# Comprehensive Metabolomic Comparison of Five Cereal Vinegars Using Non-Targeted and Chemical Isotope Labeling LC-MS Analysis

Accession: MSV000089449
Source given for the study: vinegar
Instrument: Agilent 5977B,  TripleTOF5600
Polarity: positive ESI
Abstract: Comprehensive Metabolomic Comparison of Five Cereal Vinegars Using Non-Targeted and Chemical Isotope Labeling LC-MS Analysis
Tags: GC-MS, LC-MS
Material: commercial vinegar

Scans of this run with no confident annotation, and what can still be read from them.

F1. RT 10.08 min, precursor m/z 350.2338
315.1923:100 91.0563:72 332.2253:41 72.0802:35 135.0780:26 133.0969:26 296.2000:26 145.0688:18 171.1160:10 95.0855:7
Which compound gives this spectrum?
Neutral losses: H2O to 332.2253. Low-mass fragments fit 133.0969 C5H13N2O2+, 95.0855 C7H11+, 72.0802 C4H10N+. No confident formula. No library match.

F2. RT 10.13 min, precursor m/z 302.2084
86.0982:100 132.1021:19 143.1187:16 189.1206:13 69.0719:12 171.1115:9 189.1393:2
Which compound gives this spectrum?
Ion formula probably C14H28N3O4+. A better scan would help confirm this. Some main peaks are unassigned, so the spectrum may be mixed.

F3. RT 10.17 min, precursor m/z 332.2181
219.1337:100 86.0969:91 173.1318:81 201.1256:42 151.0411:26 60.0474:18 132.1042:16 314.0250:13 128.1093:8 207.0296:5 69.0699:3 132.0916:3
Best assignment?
[M+H]+ of C15H29N3O5; a weak lead is Leu-Ser-Ile, CCC(C)C(NC(=O)C(CO)NC(=O)C(N)CC(C)C)C(=O)O or something close to it.
Peak formulas, by exact mass: 86.0969 C5H12N+ | 173.1318 C13H17+ | 201.1256 C12H15N3+• | 219.1337 C9H19N2O4+
Possible structures for C15H29N3O5 [M+H]+ (probability): Ile-Ser-Ile, CCC(C)C(N)C(=O)NC(CO)C(=O)NC(C(=O)O)C(C)CC, p=0.11 | Leu-Ser-Leu, CC(C)CC(N)C(=O)NC(CO)C(=O)NC(CC(C)C)C(=O)O, p=0.06 | Ile-Ser-Leu, CCC(C)C(N)C(=O)NC(CO)C(=O)NC(CC(C)C)C(=O)O, p=0.04 | Leu-Ser-Ile, CCC(C)C(NC(=O)C(CO)NC(=O)C(N)CC(C)C)C(=O)O, p=0.04 | something else, p=0.75

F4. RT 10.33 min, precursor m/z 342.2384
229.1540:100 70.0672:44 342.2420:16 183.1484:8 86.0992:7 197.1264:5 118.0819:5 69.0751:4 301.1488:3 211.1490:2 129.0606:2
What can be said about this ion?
Likely formula C17H31N3O4 ([M+H]+, ion C17H32N3O4+). A better scan would help confirm this.
Peak formulas, by exact mass: 183.1484 C10H19N2O+ | 229.1540 C11H21N2O3+ | 342.2420 precursor
Possible structures for C17H31N3O4 [M+H]+ (probability): diprotin A, CCC(C)C(N)C(=O)N1CCCC1C(=O)NC(C(=O)O)C(C)CC, p=0.17 | something else, p=0.83

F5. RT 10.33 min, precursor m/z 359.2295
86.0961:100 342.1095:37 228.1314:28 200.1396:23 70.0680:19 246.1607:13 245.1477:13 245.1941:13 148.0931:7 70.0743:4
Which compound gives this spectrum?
Ion formula probably C16H31N4O5+. A better scan would help confirm this.
Peak formulas, by exact mass: 86.0961 C5H12N+ | 200.1396 C9H18N3O2+ | 246.1607 C14H20N3O+
Possible structures for C16H30N4O5 [M+H]+ (probability): Gln-Ile-Val, CCC(C)C(NC(=O)C(N)CCC(N)=O)C(=O)NC(C(=O)O)C(C)C, p=0.13 | Gln-Leu-Val, CC(C)CC(NC(=O)C(N)CCC(N)=O)C(=O)NC(C(=O)O)C(C)C, p=0.09 | Leu-Gln-Val, CC(C)CC(N)C(=O)NC(CCC(N)=O)C(=O)NC(C(=O)O)C(C)C, p=0.06 | Ile-Gln-Val, CCC(C)C(N)C(=O)NC(CCC(N)=O)C(=O)NC(C(=O)O)C(C)C, p=0.06 | Val-Leu-Gln, CC(C)CC(NC(=O)C(N)C(C)C)C(=O)NC(CCC(N)=O)C(=O)O, p=0.03 | something else, p=0.63

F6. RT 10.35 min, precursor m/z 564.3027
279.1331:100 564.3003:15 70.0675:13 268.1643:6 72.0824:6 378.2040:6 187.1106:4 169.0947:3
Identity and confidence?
[M+H]+ of C27H41N5O8; a weak lead is CC(C)C(NC(=O)C(N)CO)C(=O)NC(C(=O)N1CCCC1C(=O)NC(Cc1ccc(O)cc1)C(=O)O)C(C)C or something close to it.
Peak formulas, by exact mass: 268.1643 C13H22N3O3+ | 378.2040 C19H28N3O5+ | 564.3003 precursor
Possible structures for C27H41N5O8 [M+H]+ (probability): CC(C)C(NC(=O)C(N)CO)C(=O)NC(C(=O)N1CCCC1C(=O)NC(Cc1ccc(O)cc1)C(=O)O)C(C)C, p=0.13 | CC(C)C(N)C(=O)NC(CO)C(=O)NC(C(=O)N1CCCC1C(=O)NC(Cc1ccc(O)cc1)C(=O)O)C(C)C (in silico), p=0.09 | something else, p=0.78

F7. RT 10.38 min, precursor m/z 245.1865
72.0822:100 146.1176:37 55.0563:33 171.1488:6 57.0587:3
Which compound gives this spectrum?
Ion formula probably C12H25N2O3+. A better scan would help confirm this.

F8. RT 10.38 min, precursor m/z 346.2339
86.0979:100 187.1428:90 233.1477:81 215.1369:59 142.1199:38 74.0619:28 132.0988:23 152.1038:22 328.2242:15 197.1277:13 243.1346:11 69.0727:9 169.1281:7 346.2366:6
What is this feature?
Ion formula probably C16H32N3O5+. A better scan would help confirm this.

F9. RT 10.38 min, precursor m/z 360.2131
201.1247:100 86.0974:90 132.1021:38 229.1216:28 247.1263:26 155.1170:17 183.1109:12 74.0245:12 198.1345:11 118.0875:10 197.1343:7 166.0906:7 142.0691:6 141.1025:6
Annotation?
[M+H]+ of C16H29N3O6; a weak lead is Leu-Asp-Ile, CCC(C)C(NC(=O)C(CC(=O)O)NC(=O)C(N)CC(C)C)C(=O)O or something close to it.
Peak formulas, by exact mass: 74.0245 C2H4NO2+ | 86.0974 C5H12N+ | 118.0875 C5H12NO2+ | 132.1021 C6H14NO2+ | 141.1025 C7H13N2O+ | 155.1170 C8H15N2O+ | 197.1343 C15H17+ | 201.1247 C9H17N2O3+
Possible structures for C16H29N3O6 [M+H]+ (probability): Ile-Asp-Ile, CCC(C)C(N)C(=O)NC(CC(=O)O)C(=O)NC(C(=O)O)C(C)CC, p=0.13 | Leu-Asp-Ile, CCC(C)C(NC(=O)C(CC(=O)O)NC(=O)C(N)CC(C)C)C(=O)O, p=0.08 | Ile-Asp-Leu, CCC(C)C(N)C(=O)NC(CC(=O)O)C(=O)NC(CC(C)C)C(=O)O, p=0.06 | Leu-Asp-Leu, CC(C)CC(N)C(=O)NC(CC(=O)O)C(=O)NC(CC(C)C)C(=O)O, p=0.06 | something else, p=0.67

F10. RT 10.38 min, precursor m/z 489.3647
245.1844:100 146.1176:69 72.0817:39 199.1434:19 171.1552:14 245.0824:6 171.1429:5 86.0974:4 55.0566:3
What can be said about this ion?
Composition C24H49N4O6+; not identified further. Class: Carboxylic acids and derivatives.
Peak formulas, by exact mass: 72.0817 C4H10N+ | 146.1176 C7H16NO2+ | 199.1434 C10H19N2O2+

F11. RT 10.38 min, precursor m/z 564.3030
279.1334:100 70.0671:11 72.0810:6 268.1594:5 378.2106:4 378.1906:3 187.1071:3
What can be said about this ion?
[M+H]+ of C27H41N5O8; a weak lead is CC(C)C(NC(=O)C(N)CO)C(=O)NC(C(=O)N1CCCC1C(=O)NC(Cc1ccc(O)cc1)C(=O)O)C(C)C or something close to it.
Peak formulas, by exact mass: 72.0810 C4H10N+ | 279.1334 C14H19N2O4+
Possible structures for C27H41N5O8 [M+H]+ (probability): CC(C)C(NC(=O)C(N)CO)C(=O)NC(C(=O)N1CCCC1C(=O)NC(Cc1ccc(O)cc1)C(=O)O)C(C)C, p=0.13 | CC(C)C(N)C(=O)NC(CO)C(=O)NC(C(=O)N1CCCC1C(=O)NC(Cc1ccc(O)cc1)C(=O)O)C(C)C (in silico), p=0.09 | something else, p=0.78

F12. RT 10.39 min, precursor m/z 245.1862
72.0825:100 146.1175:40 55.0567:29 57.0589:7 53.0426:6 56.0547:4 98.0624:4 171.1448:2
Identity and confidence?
Ion formula probably C12H25N2O3+. A better scan would help confirm this. Some main peaks are unassigned, so the spectrum may be mixed.

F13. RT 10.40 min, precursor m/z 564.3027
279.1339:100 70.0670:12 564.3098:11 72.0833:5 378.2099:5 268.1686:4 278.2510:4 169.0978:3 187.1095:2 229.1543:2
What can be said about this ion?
[M+H]+ of C27H41N5O8; a weak lead is CC(C)C(NC(=O)C(N)CO)C(=O)NC(C(=O)N1CCCC1C(=O)NC(Cc1ccc(O)cc1)C(=O)O)C(C)C or something close to it. Class: Polypeptides.
Peak formulas, by exact mass: 279.1339 C14H19N2O4+ | 378.2099 C24H28NO3+ | 564.3098 precursor
Possible structures for C27H41N5O8 [M+H]+ (probability): CC(C)C(NC(=O)C(N)CO)C(=O)NC(C(=O)N1CCCC1C(=O)NC(Cc1ccc(O)cc1)C(=O)O)C(C)C, p=0.13 | CC(C)C(N)C(=O)NC(CO)C(=O)NC(C(=O)N1CCCC1C(=O)NC(Cc1ccc(O)cc1)C(=O)O)C(C)C (in silico), p=0.09 | something else, p=0.78

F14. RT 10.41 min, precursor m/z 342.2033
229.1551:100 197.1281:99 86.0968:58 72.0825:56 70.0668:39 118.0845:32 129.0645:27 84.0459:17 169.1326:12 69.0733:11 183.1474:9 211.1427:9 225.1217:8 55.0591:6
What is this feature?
Likely formula C16H27N3O5 ([M+H]+, ion C16H28N3O5+).
Peak formulas, by exact mass: 86.0968 C5H12N+ | 169.1326 C9H17N2O+ | 197.1281 C10H17N2O2+ | 229.1551 C11H21N2O3+

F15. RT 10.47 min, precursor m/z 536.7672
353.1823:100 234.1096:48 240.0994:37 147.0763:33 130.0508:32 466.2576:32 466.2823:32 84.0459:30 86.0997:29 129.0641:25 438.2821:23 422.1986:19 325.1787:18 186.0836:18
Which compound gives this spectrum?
Low-mass fragments fit 147.0763 C5H11N2O3+, 130.0508 C5H8NO3+. No confident formula. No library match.

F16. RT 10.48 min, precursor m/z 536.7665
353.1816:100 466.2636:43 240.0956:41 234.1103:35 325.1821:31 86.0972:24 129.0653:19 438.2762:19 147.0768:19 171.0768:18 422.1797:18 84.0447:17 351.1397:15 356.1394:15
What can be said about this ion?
Low-mass fragments fit 86.0972 C5H12N+, 84.0447 C4H6NO+. Possible markers: 86.0972 (leucine or isoleucine immonium), 84.0447 (glutamate or glutamine fragment). No confident formula. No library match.

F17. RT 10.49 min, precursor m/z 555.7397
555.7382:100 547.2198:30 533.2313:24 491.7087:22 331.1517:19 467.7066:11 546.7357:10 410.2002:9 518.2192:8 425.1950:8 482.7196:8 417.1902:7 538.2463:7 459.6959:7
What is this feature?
No confident formula. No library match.

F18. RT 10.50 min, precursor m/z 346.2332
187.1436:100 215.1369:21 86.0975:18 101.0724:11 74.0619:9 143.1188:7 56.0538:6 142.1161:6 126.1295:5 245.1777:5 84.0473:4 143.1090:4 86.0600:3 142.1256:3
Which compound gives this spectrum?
[M+H]+ of C16H31N3O5; a weak lead is Thr-Leu-Ile, CCC(C)C(NC(=O)C(CC(C)C)NC(=O)C(N)C(C)O)C(=O)O or something close to it. Class: Polypeptides. A better scan would help confirm this.
Peak formulas, by exact mass: 86.0975 C5H12N+ | 143.1188 C7H15N2O+ | 187.1436 C9H19N2O2+
Possible structures for C16H31N3O5 [M+H]+ (probability): Thr-Ile-Ile, CCC(C)C(NC(=O)C(NC(=O)C(N)C(C)O)C(C)CC)C(=O)O, p=0.12 | Thr-Ile-Leu, CCC(C)C(NC(=O)C(N)C(C)O)C(=O)NC(CC(C)C)C(=O)O, p=0.07 | Thr-Leu-Ile, CCC(C)C(NC(=O)C(CC(C)C)NC(=O)C(N)C(C)O)C(=O)O, p=0.05 | something else, p=0.76

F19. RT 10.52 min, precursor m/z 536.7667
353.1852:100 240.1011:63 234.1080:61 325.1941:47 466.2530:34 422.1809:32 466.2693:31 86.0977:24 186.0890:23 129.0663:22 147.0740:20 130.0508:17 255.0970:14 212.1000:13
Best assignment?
Low-mass fragments fit 130.0508 C5H8NO3+, 86.0977 C5H12N+. Possible markers: 86.0977 (leucine or isoleucine immonium). No confident formula. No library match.

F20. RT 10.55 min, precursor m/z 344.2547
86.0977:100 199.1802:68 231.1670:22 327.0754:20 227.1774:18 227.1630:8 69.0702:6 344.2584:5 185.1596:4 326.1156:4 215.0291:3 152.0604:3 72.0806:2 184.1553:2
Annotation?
[M+H]+ of C17H33N3O4; a weak lead is Leu-Ile-Val, CCC(C)C(NC(=O)C(N)CC(C)C)C(=O)NC(C(=O)O)C(C)C or something close to it.
Peak formulas, by exact mass: 69.0702 C5H9+ | 86.0977 C5H12N+ | 199.1802 C11H23N2O+ | 227.1774 C12H23N2O2+ | 344.2584 precursor
Possible structures for C17H33N3O4 [M+H]+ (probability): Ile-Ile-Val, CCC(C)C(N)C(=O)NC(C(=O)NC(C(=O)O)C(C)C)C(C)CC, p=0.18 | Leu-Ile-Val, CCC(C)C(NC(=O)C(N)CC(C)C)C(=O)NC(C(=O)O)C(C)C, p=0.07 | Ile-Leu-Val, CCC(C)C(N)C(=O)NC(CC(C)C)C(=O)NC(C(=O)O)C(C)C, p=0.07 | Leu-Leu-Val, CC(C)CC(N)C(=O)NC(CC(C)C)C(=O)NC(C(=O)O)C(C)C, p=0.05 | something else, p=0.63

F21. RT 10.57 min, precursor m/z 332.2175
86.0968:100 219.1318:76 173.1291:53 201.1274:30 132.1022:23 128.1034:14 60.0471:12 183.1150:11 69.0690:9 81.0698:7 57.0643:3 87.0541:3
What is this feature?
[M+H]+ of C15H29N3O5; a weak lead is Leu-Ser-Ile, CCC(C)C(NC(=O)C(CO)NC(=O)C(N)CC(C)C)C(=O)O or something close to it.
Peak formulas, by exact mass: 69.0690 C5H9+ | 81.0698 C6H9+ | 86.0968 C5H12N+ | 132.1022 C6H14NO2+ | 173.1291 C8H17N2O2+ | 201.1274 C14H17O+
Possible structures for C15H29N3O5 [M+H]+ (probability): Ile-Ser-Ile, CCC(C)C(N)C(=O)NC(CO)C(=O)NC(C(=O)O)C(C)CC, p=0.11 | Leu-Ser-Leu, CC(C)CC(N)C(=O)NC(CO)C(=O)NC(CC(C)C)C(=O)O, p=0.06 | Ile-Ser-Leu, CCC(C)C(N)C(=O)NC(CO)C(=O)NC(CC(C)C)C(=O)O, p=0.04 | Leu-Ser-Ile, CCC(C)C(NC(=O)C(CO)NC(=O)C(N)CC(C)C)C(=O)O, p=0.04 | something else, p=0.75

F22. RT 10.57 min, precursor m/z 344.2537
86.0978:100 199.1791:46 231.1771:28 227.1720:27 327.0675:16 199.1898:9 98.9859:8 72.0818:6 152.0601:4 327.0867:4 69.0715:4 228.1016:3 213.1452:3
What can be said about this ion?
Composition C17H34N3O4+; not identified further. A better scan would help confirm this.

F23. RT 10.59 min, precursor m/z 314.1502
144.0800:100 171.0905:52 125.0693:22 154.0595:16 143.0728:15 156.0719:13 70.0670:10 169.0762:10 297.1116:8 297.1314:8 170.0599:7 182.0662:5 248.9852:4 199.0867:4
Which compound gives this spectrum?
Likely formula C17H19N3O3 ([M+H]+, ion C17H20N3O3+).
Peak formulas, by exact mass: 143.0728 C10H9N+• | 144.0800 C10H10N+ | 169.0762 C11H9N2+ | 170.0599 C11H8NO+
Possible structures for C17H19N3O3 [M+H]+ (probability): O=C(O)C1CCCN1C(=O)C1Cc2c([nH]c3ccccc23)CN1 (in silico), p=0.19 | something else, p=0.81

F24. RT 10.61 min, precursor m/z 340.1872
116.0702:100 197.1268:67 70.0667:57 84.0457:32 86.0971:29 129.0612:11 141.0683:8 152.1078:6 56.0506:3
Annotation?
[M+H]+ of C16H25N3O5; a weak lead is CCC(C)C(NC(=O)C1CCC(=O)N1)C(=O)N1CCCC1C(=O)O or something close to it.
Peak formulas, by exact mass: 84.0457 C4H6NO+ | 86.0971 C5H12N+ | 116.0702 C5H10NO2+ | 152.1078 C9H14NO+
Possible structures for C16H25N3O5 [M+H]+ (probability): CCC(C)C(NC(=O)C1CCC(=O)N1)C(=O)N1CCCC1C(=O)O, p=0.36 | CC(C)CC(NC(=O)C1CCC(=O)N1)C(=O)N1CCCC1C(=O)O, p=0.11 | something else, p=0.53

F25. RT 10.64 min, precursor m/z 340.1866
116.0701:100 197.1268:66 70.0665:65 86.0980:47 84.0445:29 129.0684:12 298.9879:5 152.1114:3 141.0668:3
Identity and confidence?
Low-mass fragments fit 116.0701 C5H10NO2+, 84.0445 C4H6NO+. Possible markers: 84.0445 (glutamate or glutamine fragment). No confident formula. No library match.

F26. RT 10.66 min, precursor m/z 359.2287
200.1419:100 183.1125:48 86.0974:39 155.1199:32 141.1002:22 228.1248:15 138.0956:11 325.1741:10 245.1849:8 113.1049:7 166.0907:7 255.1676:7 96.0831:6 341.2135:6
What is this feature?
[M+H]+ of C16H30N4O5; a weak lead is Asn-Leu-Ile, CCC(C)C(NC(=O)C(CC(C)C)NC(=O)C(N)CC(N)=O)C(=O)O or something close to it. A better scan would help confirm this.
Peak formulas, by exact mass: 86.0974 C5H12N+ | 183.1125 C9H15N2O2+ | 228.1248 C11H18NO4+ | 245.1849 C12H25N2O3+ | 255.1676 C8H23N4O5+

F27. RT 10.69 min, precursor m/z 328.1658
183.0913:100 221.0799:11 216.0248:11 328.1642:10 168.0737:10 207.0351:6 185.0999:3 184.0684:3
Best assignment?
Ion formula probably C18H22N3O3+.
Peak formulas, by exact mass: 183.0913 C12H11N2+ | 221.0799 C10H11N3O3+• | 328.1642 precursor

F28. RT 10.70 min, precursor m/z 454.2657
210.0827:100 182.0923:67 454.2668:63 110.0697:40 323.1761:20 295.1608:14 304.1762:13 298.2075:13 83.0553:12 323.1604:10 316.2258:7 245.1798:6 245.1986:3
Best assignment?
Ion formula probably C21H36N5O6+. Another ion of the same compound would help confirm this.
Peak formulas, by exact mass: 182.0923 C8H12N3O2+ | 295.1608 C10H23N4O6+ | 298.2075 C10H28N5O5+ | 323.1604 C16H23N2O5+ | 323.1761 C20H23N2O2+ | 454.2668 precursor

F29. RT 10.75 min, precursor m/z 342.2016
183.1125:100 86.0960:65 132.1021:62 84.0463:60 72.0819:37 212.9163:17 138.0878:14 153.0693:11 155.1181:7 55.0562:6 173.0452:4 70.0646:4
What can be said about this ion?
Likely formula C16H27N3O5 ([M+H]+, ion C16H28N3O5+).
Peak formulas, by exact mass: 72.0819 C4H10N+ | 86.0960 C5H12N+ | 132.1021 C6H14NO2+ | 138.0878 C3H12N3O3+ | 153.0693 C12H9+ | 155.1181 C8H15N2O+ | 183.1125 C9H15N2O2+
Possible structures for C16H27N3O5 [M+H]+ (probability): CC(C)CC(NC(=O)C(NC(=O)C1CCC(=O)N1)C(C)C)C(=O)O (in silico), p=0.09 | CCC(C)C(NC(=O)C(NC(=O)C1CCC(=O)N1)C(C)C)C(=O)O (in silico), p=0.04 | something else, p=0.87
